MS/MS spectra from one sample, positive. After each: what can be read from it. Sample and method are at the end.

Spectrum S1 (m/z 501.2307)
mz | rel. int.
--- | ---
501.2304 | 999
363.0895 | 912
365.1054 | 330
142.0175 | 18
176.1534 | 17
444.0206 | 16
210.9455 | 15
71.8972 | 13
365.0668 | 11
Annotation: Tentative composition C22H38NaO11+. Eluted at 303 s.
Peak assignments: 501.2304 precursor | 365.1054 C12H22NaO11+ | 363.0895 C12H20NaO11+

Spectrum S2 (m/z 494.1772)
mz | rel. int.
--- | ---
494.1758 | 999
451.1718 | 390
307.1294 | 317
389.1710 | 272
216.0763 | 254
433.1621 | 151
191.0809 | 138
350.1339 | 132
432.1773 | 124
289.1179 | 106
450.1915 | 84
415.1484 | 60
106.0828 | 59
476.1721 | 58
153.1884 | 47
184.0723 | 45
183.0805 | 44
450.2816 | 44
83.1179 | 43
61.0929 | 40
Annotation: Neutral losses: HNCO to 451.1718. Candidate ion formulas, none certain: C22H28N3O10+, score 0.12. Eluted at 305 s.

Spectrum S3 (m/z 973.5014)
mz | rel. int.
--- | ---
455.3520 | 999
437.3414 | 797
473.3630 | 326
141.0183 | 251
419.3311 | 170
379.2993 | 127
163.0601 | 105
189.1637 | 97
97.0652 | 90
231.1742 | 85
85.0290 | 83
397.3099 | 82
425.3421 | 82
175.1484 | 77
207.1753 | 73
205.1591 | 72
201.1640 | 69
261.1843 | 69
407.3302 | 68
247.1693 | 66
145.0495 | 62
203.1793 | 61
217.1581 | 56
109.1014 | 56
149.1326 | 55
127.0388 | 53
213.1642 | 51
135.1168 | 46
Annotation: Tentatively CC1(C)CCC2(C(=O)OC3OC(CO)C(O)C(O)C3O)CCC3(C)C(=CCC4C5(C)CCC(OC6OC(C(=O)O)C(O)C(O)C6OC6OC(CO)C(O)C(O)C6O)C(C)(CO)C5CCC43C)C2C1 or a related isomer (C48H76O20, [M+H]+). Eluted at 305 s.
Peak assignments: 473.3630 C30H49O4+ | 455.3520 C30H47O3+ | 437.3414 C30H45O2+ | 425.3421 C29H45O2+ | 419.3311 C30H43O+ | 407.3302 C29H43O+ | 397.3099 C27H41O2+ | 379.2993 C27H39O+ | 261.1843 C17H25O2+ | 247.1693 C16H23O2+ | 231.1742 C16H23O+ | 217.1581 C15H21O+ | 213.1642 C16H21+ | 207.1753 C14H23O+ | 205.1591 C14H21O+ | 203.1793 C15H23+ | 201.1640 C15H21+ | 189.1637 C14H21+ | 175.1484 C13H19+ | 163.0601 C6H11O5+ | 149.1326 C11H17+ | 145.0495 C6H9O4+ | 141.0183 C6H5O4+ | 135.1168 C10H15+ | 127.0388 C6H7O3+ | 109.1014 C8H13+ | 97.0652 C6H9O+ | 85.0290 C4H5O2+

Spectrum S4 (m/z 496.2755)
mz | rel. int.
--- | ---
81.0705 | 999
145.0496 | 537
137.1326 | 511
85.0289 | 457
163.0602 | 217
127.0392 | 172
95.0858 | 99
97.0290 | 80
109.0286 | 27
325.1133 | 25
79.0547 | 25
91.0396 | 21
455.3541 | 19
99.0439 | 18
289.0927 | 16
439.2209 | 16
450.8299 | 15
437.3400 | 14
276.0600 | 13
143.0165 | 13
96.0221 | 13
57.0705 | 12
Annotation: Tentatively Jasminoside N, CC(C)=CCCC(C)=CCOC1OC(COC2OC(CO)C(O)C(O)C2O)C(O)C(O)C1O or a related isomer (C22H38O11, [M+NH4]+). Likely class: Prenol lipids. Eluted at 306 s.
Peak assignments: 163.0602 C6H11O5+ | 145.0496 C6H9O4+ | 137.1326 C10H17+ | 127.0392 C6H7O3+ | 97.0290 C5H5O2+ | 95.0858 C7H11+ | 85.0289 C4H5O2+ | 81.0705 C6H9+
Chance of each structure for C22H38O11 [M+NH4]+: Jasminoside N, CC(C)=CCCC(C)=CCOC1OC(COC2OC(CO)C(O)C(O)C2O)C(O)C(O)C1O (0.12) | C=CC(C)(CCC=C(C)C)OC1OC(CO)C(OC2OC(CO)C(O)C(O)C2O)C(O)C1O (0.09) | CC(C)=CCCC(C)=CCOC1OC(CO)C(OC2OC(CO)C(O)C(O)C2O)C(O)C1O (0.06) | C=CC(C)(CCC=C(C)C)OC1OC(COC2OC(CO)C(O)C(O)C2O)C(O)C(O)C1O (in silico) (0.03) | something else (0.70)

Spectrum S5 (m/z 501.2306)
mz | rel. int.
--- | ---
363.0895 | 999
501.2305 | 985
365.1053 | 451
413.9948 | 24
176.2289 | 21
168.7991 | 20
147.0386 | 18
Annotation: Tentative composition C22H38NaO11+. Eluted at 306 s.
Peak assignments: 501.2305 precursor | 365.1053 C12H22NaO11+ | 363.0895 C12H20NaO11+

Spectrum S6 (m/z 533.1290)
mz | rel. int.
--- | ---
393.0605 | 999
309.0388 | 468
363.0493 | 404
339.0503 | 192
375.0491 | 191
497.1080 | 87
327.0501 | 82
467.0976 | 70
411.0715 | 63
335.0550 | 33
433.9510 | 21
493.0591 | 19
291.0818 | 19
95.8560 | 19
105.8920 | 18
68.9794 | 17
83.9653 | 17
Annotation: Tentative composition C25H25O13+. A better scan would help confirm this. Much of the strong signal is not assigned to this ion. Eluted at 307 s.

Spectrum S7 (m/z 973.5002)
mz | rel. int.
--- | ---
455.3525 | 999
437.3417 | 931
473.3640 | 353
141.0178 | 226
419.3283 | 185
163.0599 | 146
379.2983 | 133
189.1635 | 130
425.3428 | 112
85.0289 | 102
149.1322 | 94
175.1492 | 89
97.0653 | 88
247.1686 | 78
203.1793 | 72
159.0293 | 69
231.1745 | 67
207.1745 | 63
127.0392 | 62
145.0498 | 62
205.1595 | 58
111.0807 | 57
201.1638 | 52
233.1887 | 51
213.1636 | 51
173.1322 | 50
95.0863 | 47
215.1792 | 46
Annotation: Tentatively CC1(C)CCC2(C(=O)OC3OC(CO)C(O)C(O)C3O)CCC3(C)C(=CCC4C5(C)CCC(OC6OC(C(=O)O)C(O)C(O)C6OC6OC(CO)C(O)C(O)C6O)C(C)(CO)C5CCC43C)C2C1 or a related isomer (C48H76O20, [M+H]+). Eluted at 307 s.
Peak assignments: 473.3640 C30H49O4+ | 455.3525 C30H47O3+ | 437.3417 C30H45O2+ | 425.3428 C29H45O2+ | 379.2983 C27H39O+ | 247.1686 C16H23O2+ | 231.1745 C16H23O+ | 215.1792 C16H23+ | 213.1636 C16H21+ | 207.1745 C14H23O+ | 205.1595 C14H21O+ | 203.1793 C15H23+ | 201.1638 C15H21+ | 189.1635 C14H21+ | 175.1492 C13H19+ | 173.1322 C13H17+ | 163.0599 C6H11O5+ | 159.0293 C6H7O5+ | 149.1322 C11H17+ | 145.0498 C6H9O4+ | 141.0178 C6H5O4+ | 127.0392 C6H7O3+ | 111.0807 C7H11O+ | 97.0653 C6H9O+ | 95.0863 C7H11+ | 85.0289 C4H5O2+

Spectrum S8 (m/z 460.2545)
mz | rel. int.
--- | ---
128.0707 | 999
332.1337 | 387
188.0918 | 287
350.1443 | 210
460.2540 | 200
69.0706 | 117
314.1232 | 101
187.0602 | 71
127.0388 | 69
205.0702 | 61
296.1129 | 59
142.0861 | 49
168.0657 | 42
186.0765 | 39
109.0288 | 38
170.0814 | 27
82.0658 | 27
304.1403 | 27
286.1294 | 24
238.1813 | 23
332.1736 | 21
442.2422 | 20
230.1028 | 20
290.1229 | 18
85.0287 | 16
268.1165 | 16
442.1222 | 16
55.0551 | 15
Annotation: Candidate ion formulas, none certain: C22H38NO9+, score 0.87. Under C22H38NO9+: fragments: 350.1443 C14H24NO9+, 332.1337 C14H22NO8+, 314.1232 C14H20NO7+, 205.0702 C8H13O6+, 188.0918 C8H14NO4+, 187.0602 C8H11O5+, 168.0657 C8H10NO3+, 142.0861 C7H12NO2+, 128.0707 C6H10NO2+, 127.0388 C6H7O3+, 69.0706 C5H9+. Eluted at 308 s.

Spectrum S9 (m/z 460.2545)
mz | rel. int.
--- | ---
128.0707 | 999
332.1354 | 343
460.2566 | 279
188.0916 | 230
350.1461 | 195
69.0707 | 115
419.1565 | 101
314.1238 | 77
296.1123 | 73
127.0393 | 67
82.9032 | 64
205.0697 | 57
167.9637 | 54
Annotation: Tentative composition C22H38NO9+. This ion alone may not settle the call. Eluted at 309 s.
Peak assignments: 460.2566 precursor | 350.1461 C14H24NO9+ | 332.1354 C14H22NO8+ | 314.1238 C14H20NO7+ | 205.0697 C8H13O6+ | 188.0916 C8H14NO4+ | 128.0707 C6H10NO2+ | 127.0393 C6H7O3+ | 69.0707 C5H9+

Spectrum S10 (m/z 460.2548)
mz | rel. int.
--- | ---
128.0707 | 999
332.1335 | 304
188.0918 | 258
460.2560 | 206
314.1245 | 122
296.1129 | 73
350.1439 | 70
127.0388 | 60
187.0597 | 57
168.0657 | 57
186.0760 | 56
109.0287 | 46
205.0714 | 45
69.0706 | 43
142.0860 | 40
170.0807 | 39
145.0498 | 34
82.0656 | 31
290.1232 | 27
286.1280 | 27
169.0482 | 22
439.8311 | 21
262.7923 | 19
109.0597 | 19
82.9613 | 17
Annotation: Candidate ion formulas, none certain: C22H38NO9+, score 0.53. Under C22H38NO9+: assigned ions: 350.1439 C14H24NO9+, 332.1335 C14H22NO8+, 314.1245 C14H20NO7+, 205.0714 C8H13O6+, 188.0918 C8H14NO4+, 187.0597 C8H11O5+, 186.0760 C8H12NO4+, 168.0657 C8H10NO3+, 127.0388 C6H7O3+, 109.0287 C6H5O2+, 69.0706 C5H9+. Eluted at 312 s.

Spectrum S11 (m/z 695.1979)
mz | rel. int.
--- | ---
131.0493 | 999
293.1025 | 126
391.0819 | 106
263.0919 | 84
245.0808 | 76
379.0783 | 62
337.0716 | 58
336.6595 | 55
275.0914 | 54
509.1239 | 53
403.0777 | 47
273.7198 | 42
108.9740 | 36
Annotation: Likely formula C35H34O15 ([M+H]+, ion C35H35O15+). A better scan would help confirm this. Eluted at 313 s.
Peak assignments: 391.0819 C22H15O7+ | 337.0716 C19H13O6+ | 293.1025 C15H17O6+ | 275.0914 C15H15O5+ | 263.0919 C14H15O5+ | 245.0808 C14H13O4+ | 131.0493 C9H7O+
Chance of each structure for C35H34O15 [M+H]+: O=C(C=Cc1ccccc1)OC1C(c2c(O)c(C3OCC(O)C(O)C3O)c(O)c3c(=O)cc(-c4ccc(O)cc4)oc23)OC(CO)C(O)C1O (in silico) (0.06) | O=C(C=Cc1ccccc1)OC1C(c2c(O)c(C3OCC(O)C(O)C3O)c3oc(-c4ccc(O)cc4)cc(=O)c3c2O)OC(CO)C(O)C1O (in silico) (0.05) | something else (0.89)

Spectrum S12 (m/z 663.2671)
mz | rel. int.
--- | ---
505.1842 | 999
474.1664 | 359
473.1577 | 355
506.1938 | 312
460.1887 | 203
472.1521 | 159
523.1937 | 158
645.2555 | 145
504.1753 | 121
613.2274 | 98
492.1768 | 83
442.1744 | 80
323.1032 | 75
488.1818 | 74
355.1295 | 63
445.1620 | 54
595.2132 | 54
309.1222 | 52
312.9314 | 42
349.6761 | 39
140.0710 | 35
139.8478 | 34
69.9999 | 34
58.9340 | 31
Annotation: Tentative composition C34H39N4O10+. Eluted at 316 s.
Peak assignments: 645.2555 C34H37N4O9+ (H2O lost) | 613.2274 C33H33N4O8+ (CH6O2 lost) | 523.1937 C29H31O9+ | 504.1753 C27H26N3O7+ | 492.1768 C26H26N3O7+ | 488.1818 C27H26N3O6+ | 474.1664 C26H24N3O6+ | 460.1887 C26H26N3O5+ | 445.1620 C22H25N2O8+ | 355.1295 C19H19N2O5+ | 323.1032 C18H15N2O4+ | 309.1222 C18H17N2O3+

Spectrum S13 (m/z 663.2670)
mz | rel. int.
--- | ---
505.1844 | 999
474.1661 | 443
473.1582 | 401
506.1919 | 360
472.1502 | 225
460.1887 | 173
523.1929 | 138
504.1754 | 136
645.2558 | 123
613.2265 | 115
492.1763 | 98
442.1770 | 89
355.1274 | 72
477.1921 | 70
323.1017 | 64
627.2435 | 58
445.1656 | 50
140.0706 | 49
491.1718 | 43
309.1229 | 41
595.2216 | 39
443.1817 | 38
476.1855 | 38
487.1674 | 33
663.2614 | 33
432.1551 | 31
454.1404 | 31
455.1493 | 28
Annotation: Tentative composition C34H39N4O10+. Eluted at 316 s.
Peak assignments: 663.2614 precursor | 645.2558 C34H37N4O9+ (H2O lost) | 627.2435 C34H35N4O8+ (2 H2O lost) | 613.2265 C33H33N4O8+ (CH6O2 lost) | 523.1929 C27H29N3O8+• | 506.1919 C27H28N3O7+ | 504.1754 C27H26N3O7+ | 492.1763 C26H26N3O7+ | 491.1718 C28H27O8+ | 477.1921 C28H29O7+ | 474.1661 C26H24N3O6+ | 472.1502 C26H22N3O6+ | 460.1887 C26H26N3O5+ | 445.1656 C27H25O6+ | 442.1770 C26H24N3O4+ | 323.1017 C18H15N2O4+ | 309.1229 C18H17N2O3+ | 140.0706 C7H10NO2+

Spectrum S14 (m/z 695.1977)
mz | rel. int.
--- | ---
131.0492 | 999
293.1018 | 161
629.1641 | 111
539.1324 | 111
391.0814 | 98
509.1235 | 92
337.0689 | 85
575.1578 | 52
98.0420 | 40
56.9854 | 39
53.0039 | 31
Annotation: Likely formula C35H34O15 ([M+H]+, ion C35H35O15+). Likely class: Flavonoids. Eluted at 317 s.
Peak assignments: 629.1641 C34H29O12+ (CH6O3 lost) | 575.1578 C31H27O11+ | 391.0814 C22H15O7+ | 337.0689 C19H13O6+ | 293.1018 C15H17O6+ | 131.0492 C9H7O+
Chance of each structure for C35H34O15 [M+H]+: O=C(C=Cc1ccccc1)OC1C(c2c(O)c(C3OCC(O)C(O)C3O)c(O)c3c(=O)cc(-c4ccc(O)cc4)oc23)OC(CO)C(O)C1O (in silico) (0.08) | O=C(C=Cc1ccccc1)OC1C(c2c(O)c(C3OCC(O)C(O)C3O)c3oc(-c4ccc(O)cc4)cc(=O)c3c2O)OC(CO)C(O)C1O (in silico) (0.07) | something else (0.85)

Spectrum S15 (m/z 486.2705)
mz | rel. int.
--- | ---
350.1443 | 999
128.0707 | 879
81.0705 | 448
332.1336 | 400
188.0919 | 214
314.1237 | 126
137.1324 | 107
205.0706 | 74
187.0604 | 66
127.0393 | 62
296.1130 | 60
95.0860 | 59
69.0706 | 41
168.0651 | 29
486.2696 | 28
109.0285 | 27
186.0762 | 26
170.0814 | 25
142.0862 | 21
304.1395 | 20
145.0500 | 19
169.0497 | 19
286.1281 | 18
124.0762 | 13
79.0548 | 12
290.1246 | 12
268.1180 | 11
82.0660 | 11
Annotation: Small ions: 137.1324 C10H17+, 95.0860 C7H11+, 81.0705 C6H9+. Candidate ion formulas, none certain: C24H40NO9+, score 0.46. Eluted at 317 s.

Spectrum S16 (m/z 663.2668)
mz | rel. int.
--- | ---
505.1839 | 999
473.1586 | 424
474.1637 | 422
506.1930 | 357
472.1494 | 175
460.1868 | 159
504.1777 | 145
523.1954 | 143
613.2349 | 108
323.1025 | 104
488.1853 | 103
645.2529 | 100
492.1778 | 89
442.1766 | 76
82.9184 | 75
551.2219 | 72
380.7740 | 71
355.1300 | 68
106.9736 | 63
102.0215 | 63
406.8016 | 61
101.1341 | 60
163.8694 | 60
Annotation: Tentative composition C34H39N4O10+. Eluted at 318 s.
Peak assignments: 645.2529 C34H37N4O9+ (H2O lost) | 523.1954 C29H31O9+ | 506.1930 C27H28N3O7+ | 504.1777 C27H26N3O7+ | 492.1778 C26H26N3O7+ | 488.1853 C32H26NO4+ | 472.1494 C26H22N3O6+ | 460.1868 C26H26N3O5+ | 442.1766 C26H24N3O4+ | 355.1300 C19H19N2O5+ | 323.1025 C18H15N2O4+

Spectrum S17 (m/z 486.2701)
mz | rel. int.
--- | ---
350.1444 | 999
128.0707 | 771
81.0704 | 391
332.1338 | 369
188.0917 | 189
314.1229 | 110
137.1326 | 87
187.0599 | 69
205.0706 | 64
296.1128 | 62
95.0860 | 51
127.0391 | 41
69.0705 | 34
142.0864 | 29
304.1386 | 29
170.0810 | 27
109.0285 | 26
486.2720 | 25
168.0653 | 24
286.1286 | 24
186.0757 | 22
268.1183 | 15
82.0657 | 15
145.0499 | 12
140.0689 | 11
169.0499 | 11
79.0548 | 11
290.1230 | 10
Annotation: Small ions: 137.1326 C10H17+, 95.0860 C7H11+, 81.0704 C6H9+. Candidate ion formulas, none certain: C24H40NO9+, score 0.47. Eluted at 319 s.

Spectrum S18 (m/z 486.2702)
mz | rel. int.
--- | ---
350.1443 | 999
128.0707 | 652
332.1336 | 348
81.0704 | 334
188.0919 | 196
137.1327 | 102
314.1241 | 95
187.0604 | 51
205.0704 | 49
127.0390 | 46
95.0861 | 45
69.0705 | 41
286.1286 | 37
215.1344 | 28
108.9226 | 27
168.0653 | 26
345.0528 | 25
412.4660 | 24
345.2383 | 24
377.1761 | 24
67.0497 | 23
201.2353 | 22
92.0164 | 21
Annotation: Candidate ion formulas, none certain: C24H40NO9+, score 0.52. Under C24H40NO9+: fragments: 350.1443 C14H24NO9+, 332.1336 C14H22NO8+, 314.1241 C14H20NO7+, 205.0704 C8H13O6+, 188.0919 C8H14NO4+, 187.0604 C8H11O5+, 137.1327 C10H17+, 127.0390 C6H7O3+, 95.0861 C7H11+, 81.0704 C6H9+, 69.0705 C5H9+. Eluted at 319 s.

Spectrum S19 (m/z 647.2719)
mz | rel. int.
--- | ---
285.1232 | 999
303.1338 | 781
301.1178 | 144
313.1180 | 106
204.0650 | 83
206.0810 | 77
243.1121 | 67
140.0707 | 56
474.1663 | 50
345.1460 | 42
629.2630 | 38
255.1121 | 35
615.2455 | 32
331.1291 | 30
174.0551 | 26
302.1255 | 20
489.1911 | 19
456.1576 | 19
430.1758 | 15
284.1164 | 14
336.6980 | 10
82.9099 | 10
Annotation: Tentative composition C31H44NaO13+. This ion alone may not settle the call. Eluted at 322 s.

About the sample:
Organism or sample type: Amphicarpaea bracteata
Acquired on: Orbitrap Fusion
Setting: botanical garden, adult live plants
Data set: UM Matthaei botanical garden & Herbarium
